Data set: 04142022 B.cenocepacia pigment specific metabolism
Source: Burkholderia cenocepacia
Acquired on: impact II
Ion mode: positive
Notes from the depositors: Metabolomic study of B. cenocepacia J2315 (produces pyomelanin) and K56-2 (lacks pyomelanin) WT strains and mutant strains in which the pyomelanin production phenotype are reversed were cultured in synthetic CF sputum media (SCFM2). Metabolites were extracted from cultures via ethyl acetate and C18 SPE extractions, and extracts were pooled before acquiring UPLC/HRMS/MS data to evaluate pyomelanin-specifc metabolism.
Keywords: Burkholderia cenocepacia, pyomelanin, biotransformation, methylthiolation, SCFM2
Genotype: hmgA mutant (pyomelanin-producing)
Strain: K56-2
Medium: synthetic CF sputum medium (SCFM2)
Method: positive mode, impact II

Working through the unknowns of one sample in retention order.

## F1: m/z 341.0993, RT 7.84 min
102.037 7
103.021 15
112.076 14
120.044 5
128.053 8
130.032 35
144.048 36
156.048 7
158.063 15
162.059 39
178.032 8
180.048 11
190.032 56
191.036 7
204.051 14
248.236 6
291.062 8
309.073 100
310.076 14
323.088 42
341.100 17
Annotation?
Precursor loses H2O to 323.088, CH4O to 309.073. By mass alone: 120.044 C7H6NO+, 112.076 C6H10NO+. Ranked ion formulas (unconfirmed): C15H21N2O3S2+, score 0.33. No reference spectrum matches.

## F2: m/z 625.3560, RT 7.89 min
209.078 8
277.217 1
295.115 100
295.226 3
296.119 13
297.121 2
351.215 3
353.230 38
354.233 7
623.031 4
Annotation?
Formula: undetermined. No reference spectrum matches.

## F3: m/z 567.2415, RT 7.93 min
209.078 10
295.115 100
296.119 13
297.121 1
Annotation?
Best ion formula, uncertain: C26H40NaO12+. Confidence 0.73.
Annotated peaks: 209.078 = C9H14NaO4+ | 295.115 = C13H20NaO6+
